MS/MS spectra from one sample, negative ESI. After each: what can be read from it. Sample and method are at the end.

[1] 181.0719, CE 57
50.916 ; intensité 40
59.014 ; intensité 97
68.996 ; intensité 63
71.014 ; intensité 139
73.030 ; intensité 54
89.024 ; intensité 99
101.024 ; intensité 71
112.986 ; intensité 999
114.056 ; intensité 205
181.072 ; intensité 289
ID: Tentative composition C6H13O6-. The call may need more than this one scan. Some main peaks are unassigned, so the spectrum may be mixed. The spectrum may be mixed. Elutes at 462 s.

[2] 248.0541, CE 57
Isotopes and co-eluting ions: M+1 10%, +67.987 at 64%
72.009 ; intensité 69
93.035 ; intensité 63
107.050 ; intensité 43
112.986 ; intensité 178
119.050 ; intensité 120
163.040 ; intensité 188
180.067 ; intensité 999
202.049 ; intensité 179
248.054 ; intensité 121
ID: Losses from the precursor: CH2O2 to 202.049. Elutes at 458 s.

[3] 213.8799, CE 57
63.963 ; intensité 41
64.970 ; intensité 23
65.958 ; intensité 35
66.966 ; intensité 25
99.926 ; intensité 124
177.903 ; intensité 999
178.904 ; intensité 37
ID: Reads as inorganic or metal-containing ion. Elutes at 484 s.

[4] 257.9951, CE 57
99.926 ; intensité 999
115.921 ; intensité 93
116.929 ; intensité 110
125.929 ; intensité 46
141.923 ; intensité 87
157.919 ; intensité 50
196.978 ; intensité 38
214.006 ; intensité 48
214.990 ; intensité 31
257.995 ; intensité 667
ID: Reads as inorganic or metal-containing ion. Elutes at 469 s.

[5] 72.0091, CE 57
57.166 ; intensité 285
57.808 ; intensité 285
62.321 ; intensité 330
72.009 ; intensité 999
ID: Composition C2H2NO2-; not identified further. May be an in-source fragment. Elutes at 494 s.

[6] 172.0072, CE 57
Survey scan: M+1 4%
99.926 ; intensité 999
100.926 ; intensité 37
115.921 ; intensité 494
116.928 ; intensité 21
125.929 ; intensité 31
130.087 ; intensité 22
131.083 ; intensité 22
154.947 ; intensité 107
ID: Reads as inorganic or metal-containing ion. Elutes at 459 s.

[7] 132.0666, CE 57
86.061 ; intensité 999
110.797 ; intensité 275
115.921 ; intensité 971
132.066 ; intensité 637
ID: Composition C5H10NO3-; not identified further. Elutes at 463 s.

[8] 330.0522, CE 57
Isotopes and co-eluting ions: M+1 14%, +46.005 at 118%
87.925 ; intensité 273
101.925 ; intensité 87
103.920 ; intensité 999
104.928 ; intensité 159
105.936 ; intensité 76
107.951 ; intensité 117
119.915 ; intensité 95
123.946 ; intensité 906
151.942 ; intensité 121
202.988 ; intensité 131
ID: Reads as inorganic or metal-containing ion. Elutes at 461 s.

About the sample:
Organism listed for the study: Eggerthella lenta
MS platform: Thermo Q Exactive HF hybrid Orbitrap
Run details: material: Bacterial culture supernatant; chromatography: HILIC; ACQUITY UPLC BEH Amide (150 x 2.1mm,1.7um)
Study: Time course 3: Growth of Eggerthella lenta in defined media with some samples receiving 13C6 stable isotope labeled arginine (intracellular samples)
